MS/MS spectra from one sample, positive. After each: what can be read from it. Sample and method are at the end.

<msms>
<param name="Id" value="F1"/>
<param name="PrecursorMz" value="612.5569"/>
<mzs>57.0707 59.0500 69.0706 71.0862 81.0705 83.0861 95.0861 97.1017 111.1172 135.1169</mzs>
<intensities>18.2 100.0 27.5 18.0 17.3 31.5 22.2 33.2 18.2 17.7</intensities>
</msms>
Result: Low-mass fragments fit 135.1169 C10H15+, 111.1172 C8H15+, 97.1017 C7H13+, 95.0861 C7H11+, 83.0861 C6H11+, 81.0705 C6H9+, 71.0862 C5H11+, 69.0706 C5H9+, 59.0500 C3H7O+. Formula: undetermined. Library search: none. Retention 2311 s.

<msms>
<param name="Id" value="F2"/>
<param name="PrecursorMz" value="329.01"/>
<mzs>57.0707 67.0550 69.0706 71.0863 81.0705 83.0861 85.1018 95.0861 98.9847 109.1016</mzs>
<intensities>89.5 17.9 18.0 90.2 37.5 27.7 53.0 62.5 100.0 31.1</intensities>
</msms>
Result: Low-mass fragments fit 109.1016 C8H13+, 95.0861 C7H11+, 85.1018 C6H13+, 83.0861 C6H11+, 81.0705 C6H9+, 71.0863 C5H11+, 69.0706 C5H9+, 67.0550 C5H7+. Formula: undetermined. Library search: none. Retention 2313 s.

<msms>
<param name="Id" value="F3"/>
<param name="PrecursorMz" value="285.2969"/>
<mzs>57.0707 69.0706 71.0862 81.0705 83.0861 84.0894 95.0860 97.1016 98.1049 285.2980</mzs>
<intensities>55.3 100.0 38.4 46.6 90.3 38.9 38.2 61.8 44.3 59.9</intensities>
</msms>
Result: Low-mass fragments fit 83.0861 C6H11+, 81.0705 C6H9+, 71.0862 C5H11+, 69.0706 C5H9+, 57.0707 C4H9+. Formula: undetermined. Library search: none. Retention 2314 s.

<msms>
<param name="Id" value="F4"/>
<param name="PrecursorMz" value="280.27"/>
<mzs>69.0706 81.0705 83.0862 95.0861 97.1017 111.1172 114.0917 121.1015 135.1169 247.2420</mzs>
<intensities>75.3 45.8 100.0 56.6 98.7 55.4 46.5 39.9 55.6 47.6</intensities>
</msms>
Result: Low-mass fragments fit 69.0706 C5H9+. Formula: undetermined. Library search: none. Retention 2315 s.

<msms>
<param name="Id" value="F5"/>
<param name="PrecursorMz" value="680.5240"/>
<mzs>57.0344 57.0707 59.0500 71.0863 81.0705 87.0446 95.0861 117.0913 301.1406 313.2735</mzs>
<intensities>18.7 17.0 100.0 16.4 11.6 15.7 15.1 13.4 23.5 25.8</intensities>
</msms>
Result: Low-mass fragments fit 117.0913 C6H13O2+, 95.0861 C7H11+, 87.0446 C4H7O2+, 81.0705 C6H9+, 71.0863 C5H11+, 59.0500 C3H7O+. Formula: undetermined. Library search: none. Retention 2315 s.

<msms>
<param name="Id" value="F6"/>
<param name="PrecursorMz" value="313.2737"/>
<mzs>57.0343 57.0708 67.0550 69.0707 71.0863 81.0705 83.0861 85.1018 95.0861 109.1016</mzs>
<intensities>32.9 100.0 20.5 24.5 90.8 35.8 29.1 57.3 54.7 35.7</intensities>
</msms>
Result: Low-mass fragments fit 109.1016 C8H13+, 95.0861 C7H11+, 85.1018 C6H13+, 83.0861 C6H11+, 81.0705 C6H9+, 71.0863 C5H11+, 69.0707 C5H9+, 67.0550 C5H7+, 57.0343 C3H5O+. Formula: undetermined. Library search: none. Retention 2316 s.

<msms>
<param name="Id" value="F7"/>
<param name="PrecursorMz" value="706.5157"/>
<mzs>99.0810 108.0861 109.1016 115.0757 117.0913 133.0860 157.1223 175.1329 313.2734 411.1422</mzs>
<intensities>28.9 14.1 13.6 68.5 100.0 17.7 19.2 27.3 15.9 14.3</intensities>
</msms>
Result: Low-mass fragments fit 117.0913 C6H13O2+, 115.0757 C6H11O2+, 109.1016 C8H13+, 99.0810 C6H11O+. Formula: undetermined. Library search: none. Retention 2316 s.

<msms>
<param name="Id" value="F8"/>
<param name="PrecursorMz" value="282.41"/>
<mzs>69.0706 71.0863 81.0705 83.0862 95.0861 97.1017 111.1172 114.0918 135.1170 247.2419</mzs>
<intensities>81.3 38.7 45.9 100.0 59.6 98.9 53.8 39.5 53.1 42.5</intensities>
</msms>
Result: Low-mass fragments fit 81.0705 C6H9+, 71.0863 C5H11+, 69.0706 C5H9+. Formula: undetermined. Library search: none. Retention 2318 s.

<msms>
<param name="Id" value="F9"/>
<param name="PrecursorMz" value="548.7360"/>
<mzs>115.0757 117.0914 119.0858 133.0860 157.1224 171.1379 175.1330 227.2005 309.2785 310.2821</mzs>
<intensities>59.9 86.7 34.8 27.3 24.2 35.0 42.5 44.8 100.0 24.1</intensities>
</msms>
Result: Low-mass fragments fit 119.0858 C9H11+, 117.0914 C6H13O2+, 115.0757 C6H11O2+. Formula: undetermined. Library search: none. Retention 2318 s.

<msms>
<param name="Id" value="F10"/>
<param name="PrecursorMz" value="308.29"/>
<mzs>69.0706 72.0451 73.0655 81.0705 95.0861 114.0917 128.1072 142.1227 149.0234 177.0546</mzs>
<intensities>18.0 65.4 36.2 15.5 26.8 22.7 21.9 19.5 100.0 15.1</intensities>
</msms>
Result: Low-mass fragments fit 95.0861 C7H11+, 81.0705 C6H9+, 73.0655 C4H9O+, 72.0451 C3H6NO+, 69.0706 C5H9+. Formula: undetermined. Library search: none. Retention 2318 s.

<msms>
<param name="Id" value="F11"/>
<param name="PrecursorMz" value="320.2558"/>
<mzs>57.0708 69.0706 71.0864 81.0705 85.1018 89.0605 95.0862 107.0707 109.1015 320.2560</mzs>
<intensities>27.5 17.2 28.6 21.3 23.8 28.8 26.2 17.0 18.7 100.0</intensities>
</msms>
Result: Low-mass fragments fit 109.1015 C8H13+, 107.0707 C4H11O3+, 95.0862 C7H11+, 89.0605 C4H9O2+, 85.1018 C6H13+, 81.0705 C6H9+, 71.0864 C5H11+, 69.0706 C5H9+. Often a marker: 89.0605 (polyethylene glycol unit); isomers are possible. Formula: undetermined. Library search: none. Retention 2321 s.

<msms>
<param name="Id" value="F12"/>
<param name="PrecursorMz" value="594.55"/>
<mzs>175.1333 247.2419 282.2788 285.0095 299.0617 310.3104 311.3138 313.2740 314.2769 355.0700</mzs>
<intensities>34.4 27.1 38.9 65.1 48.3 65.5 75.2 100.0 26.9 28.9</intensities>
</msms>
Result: Formula: undetermined. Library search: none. Retention 2322 s.

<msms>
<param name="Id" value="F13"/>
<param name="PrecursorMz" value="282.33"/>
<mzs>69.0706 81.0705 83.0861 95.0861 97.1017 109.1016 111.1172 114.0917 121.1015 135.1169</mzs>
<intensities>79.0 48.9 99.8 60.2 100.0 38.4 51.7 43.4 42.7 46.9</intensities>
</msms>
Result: Low-mass fragments fit 81.0705 C6H9+, 69.0706 C5H9+. Formula: undetermined. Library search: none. Retention 2322 s.

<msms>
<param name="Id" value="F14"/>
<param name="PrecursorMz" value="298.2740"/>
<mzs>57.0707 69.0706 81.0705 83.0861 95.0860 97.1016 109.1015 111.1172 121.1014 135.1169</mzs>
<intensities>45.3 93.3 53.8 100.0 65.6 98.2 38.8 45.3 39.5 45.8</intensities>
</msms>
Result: Low-mass fragments fit 111.1172 C8H15+, 109.1015 C8H13+, 97.1016 C7H13+, 95.0860 C7H11+, 83.0861 C6H11+, 81.0705 C6H9+, 69.0706 C5H9+, 57.0707 C4H9+. Formula: undetermined. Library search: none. Retention 2324 s.

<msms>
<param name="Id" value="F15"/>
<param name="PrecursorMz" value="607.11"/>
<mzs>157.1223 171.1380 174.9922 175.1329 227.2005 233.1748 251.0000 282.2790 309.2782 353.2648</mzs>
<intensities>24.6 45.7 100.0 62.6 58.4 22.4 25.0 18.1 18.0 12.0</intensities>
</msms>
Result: Formula: undetermined. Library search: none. Retention 2325 s.

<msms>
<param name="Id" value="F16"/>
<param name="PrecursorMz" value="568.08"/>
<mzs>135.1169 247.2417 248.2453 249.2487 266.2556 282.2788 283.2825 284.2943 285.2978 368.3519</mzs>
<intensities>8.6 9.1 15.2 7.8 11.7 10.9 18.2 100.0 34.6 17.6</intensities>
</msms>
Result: Low-mass fragments fit 135.1169 C10H15+. Formula: undetermined. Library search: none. Retention 2325 s.

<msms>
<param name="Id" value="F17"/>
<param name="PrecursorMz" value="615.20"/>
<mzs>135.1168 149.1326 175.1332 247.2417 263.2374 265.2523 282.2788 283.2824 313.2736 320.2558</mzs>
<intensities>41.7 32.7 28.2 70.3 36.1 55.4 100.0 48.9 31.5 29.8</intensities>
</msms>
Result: Low-mass fragments fit 149.1326 C11H17+. Formula: undetermined. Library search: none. Retention 2325 s.

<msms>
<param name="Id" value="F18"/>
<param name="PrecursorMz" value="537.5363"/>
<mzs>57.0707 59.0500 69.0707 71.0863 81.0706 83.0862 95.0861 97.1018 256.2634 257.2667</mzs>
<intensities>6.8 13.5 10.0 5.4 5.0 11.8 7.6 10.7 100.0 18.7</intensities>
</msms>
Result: Low-mass fragments fit 97.1018 C7H13+, 95.0861 C7H11+, 83.0862 C6H11+, 71.0863 C5H11+, 69.0707 C5H9+, 59.0500 C3H7O+. Formula: undetermined. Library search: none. Retention 2326 s.

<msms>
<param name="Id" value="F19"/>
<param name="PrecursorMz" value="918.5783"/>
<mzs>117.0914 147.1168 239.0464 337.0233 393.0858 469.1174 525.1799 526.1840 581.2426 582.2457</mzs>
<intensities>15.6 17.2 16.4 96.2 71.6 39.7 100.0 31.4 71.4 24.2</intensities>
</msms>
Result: Low-mass fragments fit 117.0914 C6H13O2+. Formula: undetermined. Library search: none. Retention 2329 s.

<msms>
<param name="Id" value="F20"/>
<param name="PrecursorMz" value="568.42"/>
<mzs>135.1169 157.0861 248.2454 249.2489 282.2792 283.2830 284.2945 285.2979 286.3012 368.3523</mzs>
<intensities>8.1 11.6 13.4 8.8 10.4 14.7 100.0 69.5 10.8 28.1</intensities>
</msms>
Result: Low-mass fragments fit 135.1169 C10H15+. Formula: undetermined. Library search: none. Retention 2332 s.

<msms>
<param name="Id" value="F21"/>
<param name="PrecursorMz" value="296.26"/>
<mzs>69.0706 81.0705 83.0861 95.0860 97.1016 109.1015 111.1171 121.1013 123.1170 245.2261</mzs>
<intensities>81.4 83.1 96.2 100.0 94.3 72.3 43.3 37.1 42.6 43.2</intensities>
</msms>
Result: Low-mass fragments fit 123.1170 C9H15+, 121.1013 C9H13+, 111.1171 C8H15+, 109.1015 C8H13+, 97.1016 C7H13+, 95.0860 C7H11+, 83.0861 C6H11+, 81.0705 C6H9+, 69.0706 C5H9+. Formula: undetermined. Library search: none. Retention 2332 s.

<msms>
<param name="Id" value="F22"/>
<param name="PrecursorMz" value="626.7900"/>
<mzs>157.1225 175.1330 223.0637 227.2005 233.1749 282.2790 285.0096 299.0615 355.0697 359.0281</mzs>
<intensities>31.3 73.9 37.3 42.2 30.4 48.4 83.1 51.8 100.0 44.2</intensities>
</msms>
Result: Formula: undetermined. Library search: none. Retention 2332 s.

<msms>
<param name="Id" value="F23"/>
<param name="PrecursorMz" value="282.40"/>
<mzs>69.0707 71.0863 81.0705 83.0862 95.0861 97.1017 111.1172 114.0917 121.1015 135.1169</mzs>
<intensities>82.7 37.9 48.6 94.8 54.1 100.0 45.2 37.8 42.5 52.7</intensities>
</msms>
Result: Low-mass fragments fit 81.0705 C6H9+, 71.0863 C5H11+, 69.0707 C5H9+. Formula: undetermined. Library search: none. Retention 2335 s.

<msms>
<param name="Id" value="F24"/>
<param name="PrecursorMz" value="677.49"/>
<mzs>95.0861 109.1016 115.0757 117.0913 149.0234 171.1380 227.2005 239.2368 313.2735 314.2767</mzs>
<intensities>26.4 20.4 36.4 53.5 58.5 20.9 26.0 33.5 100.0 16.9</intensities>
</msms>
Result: Low-mass fragments fit 117.0913 C6H13O2+, 115.0757 C6H11O2+, 109.1016 C8H13+, 95.0861 C7H11+. Formula: undetermined. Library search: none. Retention 2336 s.

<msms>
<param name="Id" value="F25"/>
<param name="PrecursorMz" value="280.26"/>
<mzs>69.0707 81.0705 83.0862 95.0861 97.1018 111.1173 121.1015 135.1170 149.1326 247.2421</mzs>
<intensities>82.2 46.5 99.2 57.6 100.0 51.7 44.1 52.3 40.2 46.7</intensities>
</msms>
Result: Low-mass fragments fit 69.0707 C5H9+. Formula: undetermined. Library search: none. Retention 2336 s.

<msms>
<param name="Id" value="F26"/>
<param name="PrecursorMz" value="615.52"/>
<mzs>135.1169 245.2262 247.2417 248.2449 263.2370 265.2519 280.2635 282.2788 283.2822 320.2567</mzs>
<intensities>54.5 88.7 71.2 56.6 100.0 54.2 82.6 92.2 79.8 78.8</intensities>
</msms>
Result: Low-mass fragments fit 135.1169 C10H15+. Formula: undetermined. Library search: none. Retention 2337 s.

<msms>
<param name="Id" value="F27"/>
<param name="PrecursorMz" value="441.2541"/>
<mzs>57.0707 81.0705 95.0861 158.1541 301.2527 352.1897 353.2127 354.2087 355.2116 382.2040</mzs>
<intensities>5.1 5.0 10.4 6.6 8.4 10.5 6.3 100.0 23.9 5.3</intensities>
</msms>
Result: Low-mass fragments fit 95.0861 C7H11+, 81.0705 C6H9+, 57.0707 C4H9+. Formula: undetermined. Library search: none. Retention 2339 s.

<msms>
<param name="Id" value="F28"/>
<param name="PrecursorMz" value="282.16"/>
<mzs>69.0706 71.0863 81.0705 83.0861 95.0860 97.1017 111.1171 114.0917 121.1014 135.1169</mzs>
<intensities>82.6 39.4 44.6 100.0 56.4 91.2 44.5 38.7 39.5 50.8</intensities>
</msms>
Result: Low-mass fragments fit 135.1169 C10H15+, 121.1014 C9H13+, 114.0917 C6H12NO+, 111.1171 C8H15+, 97.1017 C7H13+, 95.0860 C7H11+, 83.0861 C6H11+, 81.0705 C6H9+, 71.0863 C5H11+, 69.0706 C5H9+. Formula: undetermined. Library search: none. Retention 2342 s.

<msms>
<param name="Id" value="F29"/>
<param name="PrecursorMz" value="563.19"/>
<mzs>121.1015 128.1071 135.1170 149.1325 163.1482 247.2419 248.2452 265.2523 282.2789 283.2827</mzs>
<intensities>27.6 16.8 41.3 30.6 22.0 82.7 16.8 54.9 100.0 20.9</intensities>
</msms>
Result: Low-mass fragments fit 149.1325 C11H17+, 135.1170 C10H15+, 128.1071 C7H14NO+, 121.1015 C9H13+. Formula: undetermined. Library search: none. Retention 2343 s.

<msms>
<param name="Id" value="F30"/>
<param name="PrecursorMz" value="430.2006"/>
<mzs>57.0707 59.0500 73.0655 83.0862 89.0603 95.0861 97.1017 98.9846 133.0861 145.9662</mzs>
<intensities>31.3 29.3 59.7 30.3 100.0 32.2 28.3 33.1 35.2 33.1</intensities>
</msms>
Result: Low-mass fragments fit 97.1017 C7H13+, 95.0861 C7H11+, 89.0603 C4H9O2+, 83.0862 C6H11+, 73.0655 C4H9O+, 59.0500 C3H7O+, 57.0707 C4H9+. Often a marker: 89.0603 (polyethylene glycol unit); isomers are possible. Formula: undetermined. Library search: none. Retention 2343 s.

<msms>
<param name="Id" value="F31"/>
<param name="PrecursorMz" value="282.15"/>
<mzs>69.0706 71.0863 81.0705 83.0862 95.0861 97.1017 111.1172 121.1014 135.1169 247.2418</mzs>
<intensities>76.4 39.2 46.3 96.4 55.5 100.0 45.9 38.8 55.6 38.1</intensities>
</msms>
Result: Low-mass fragments fit 135.1169 C10H15+, 121.1014 C9H13+, 111.1172 C8H15+, 97.1017 C7H13+, 95.0861 C7H11+, 83.0862 C6H11+, 81.0705 C6H9+, 71.0863 C5H11+, 69.0706 C5H9+. Formula: undetermined. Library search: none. Retention 2344 s.

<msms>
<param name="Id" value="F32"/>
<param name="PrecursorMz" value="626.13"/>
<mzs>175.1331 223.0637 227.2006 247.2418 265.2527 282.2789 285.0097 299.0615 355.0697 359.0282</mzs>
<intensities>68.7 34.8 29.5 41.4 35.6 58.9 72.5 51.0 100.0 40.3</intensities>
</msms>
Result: Likely siloxane background ion. (p = 0.95). Retention 2345 s.

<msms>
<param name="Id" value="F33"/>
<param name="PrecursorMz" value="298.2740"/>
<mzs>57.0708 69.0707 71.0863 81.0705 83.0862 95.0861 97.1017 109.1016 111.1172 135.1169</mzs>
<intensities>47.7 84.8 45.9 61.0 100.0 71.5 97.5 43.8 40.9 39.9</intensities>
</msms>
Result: Low-mass fragments fit 111.1172 C8H15+, 109.1016 C8H13+, 97.1017 C7H13+, 95.0861 C7H11+, 83.0862 C6H11+, 81.0705 C6H9+, 71.0863 C5H11+, 69.0707 C5H9+. Formula: undetermined. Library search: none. Retention 2346 s.

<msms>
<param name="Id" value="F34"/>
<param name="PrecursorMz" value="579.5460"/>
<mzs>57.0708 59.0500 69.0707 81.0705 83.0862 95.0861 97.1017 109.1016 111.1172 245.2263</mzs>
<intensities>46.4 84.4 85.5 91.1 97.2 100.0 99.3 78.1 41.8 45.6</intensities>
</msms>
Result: Low-mass fragments fit 111.1172 C8H15+, 109.1016 C8H13+, 97.1017 C7H13+, 95.0861 C7H11+, 83.0862 C6H11+, 81.0705 C6H9+, 69.0707 C5H9+, 59.0500 C3H7O+. Formula: undetermined. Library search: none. Retention 2346 s.

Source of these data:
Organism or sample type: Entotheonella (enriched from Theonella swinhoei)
Acquired on: Q Exactive
Project: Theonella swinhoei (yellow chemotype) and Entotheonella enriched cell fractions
